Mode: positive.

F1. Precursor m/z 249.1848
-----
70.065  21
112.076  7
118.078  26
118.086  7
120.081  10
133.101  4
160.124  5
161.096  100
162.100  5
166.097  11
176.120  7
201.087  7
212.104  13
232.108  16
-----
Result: Low-mass fragments fit 70.065 C4H8N+. Formula: undetermined. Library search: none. Eluted at 1.3 min.

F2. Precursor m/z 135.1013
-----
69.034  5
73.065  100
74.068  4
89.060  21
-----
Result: [M+H]+ of C6H14O3, probably 2-(2-Ethoxyethoxy)ethanol, CCOCCOCCO. Eluted at 1.4 min.
Annotated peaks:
  m/z 69.034 C4H5O+ (C2H10O2 lost)
  m/z 73.065 C4H9O+ (*CCOCC)
  m/z 89.060 C4H9O2+ (C2H6O lost)
Ranked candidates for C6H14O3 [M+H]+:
  2-(2-Ethoxyethoxy)ethanol, CCOCCOCCO (80%)
  other (20%)

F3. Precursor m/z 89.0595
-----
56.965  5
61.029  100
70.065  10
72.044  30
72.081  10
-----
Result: Losses from the precursor: C2H4 to 61.029. Low-mass fragments fit 61.029 C2H5O2+. Formula: undetermined. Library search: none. Eluted at 1.4 min.

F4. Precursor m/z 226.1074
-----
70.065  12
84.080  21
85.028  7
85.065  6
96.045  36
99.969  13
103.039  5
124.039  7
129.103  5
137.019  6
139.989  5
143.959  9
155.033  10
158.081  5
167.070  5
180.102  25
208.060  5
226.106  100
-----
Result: Ion C11H16NO4+, likely [M+H]+ of C11H15NO4; structure open. Eluted at 1.4 min.
Annotated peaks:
  m/z 70.065 C4H8N+
  m/z 84.080 C5H10N+
  m/z 85.028 C4H5O2+
  m/z 85.065 C5H9O+
  m/z 96.045 C5H6NO+
  m/z 103.039 C4H7O3+
  m/z 124.039 C6H6NO2+
  m/z 155.033 C7H7O4+ (C4H9N lost)
  m/z 158.081 C7H12NO3+ (C4H4O lost)
  m/z 167.070 C9H11O3+ (C2H5NO lost)
  m/z 180.102 C10H14NO2+ (CH2O2 lost)
  m/z 226.106 C11H16NO4+ precursor

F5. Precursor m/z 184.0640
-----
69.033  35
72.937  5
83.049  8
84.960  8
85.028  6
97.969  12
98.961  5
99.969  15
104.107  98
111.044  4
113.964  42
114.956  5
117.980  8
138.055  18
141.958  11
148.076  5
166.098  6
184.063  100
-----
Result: [M+H]+ of C5H13NO4S; best candidate, uncertain: choline sulfate, C[N+](C)(C)CCOS(=O)(=O)[O-]. Eluted at 1.3 min.
Annotated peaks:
  m/z 69.033 C4H5O+
  m/z 83.049 C5H7O+
  m/z 85.028 C4H5O2+ (CH9NO2S lost)
  m/z 104.107 C5H14NO+ (SO3 lost)
  m/z 184.063 C5H14NO4S+ precursor
Ranked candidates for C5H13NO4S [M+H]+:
  choline sulfate, C[N+](C)(C)CCOS(=O)(=O)[O-] (67%)
  other (33%)

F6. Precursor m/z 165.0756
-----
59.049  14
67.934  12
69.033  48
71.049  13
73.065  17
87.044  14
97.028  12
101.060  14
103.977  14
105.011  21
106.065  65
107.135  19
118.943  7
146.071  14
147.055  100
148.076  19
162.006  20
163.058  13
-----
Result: Ion C6H13O5+, likely [M+H]+ of C6H12O5; structure open. Much of the strong signal is not assigned to this ion. Eluted at 1.3 min.

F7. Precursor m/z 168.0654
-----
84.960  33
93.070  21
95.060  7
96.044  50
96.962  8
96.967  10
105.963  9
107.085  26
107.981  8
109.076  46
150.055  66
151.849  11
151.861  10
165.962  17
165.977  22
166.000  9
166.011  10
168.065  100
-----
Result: Ion C8H10NO3+, likely [M+H]+ of C8H9NO3; structure open. Eluted at 1.3 min.

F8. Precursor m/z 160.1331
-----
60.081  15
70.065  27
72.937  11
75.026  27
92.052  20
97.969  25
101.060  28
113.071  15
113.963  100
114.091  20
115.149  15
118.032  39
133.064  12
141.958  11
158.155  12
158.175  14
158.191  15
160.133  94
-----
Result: The ion is C8H18NO2+. Much of the strong signal is not assigned to this ion. Eluted at 1.4 min.

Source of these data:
The study covers: Aspergillaceae sp., Meruliaceae sp.
Mass spectrometer: Q Exactive Plus
Run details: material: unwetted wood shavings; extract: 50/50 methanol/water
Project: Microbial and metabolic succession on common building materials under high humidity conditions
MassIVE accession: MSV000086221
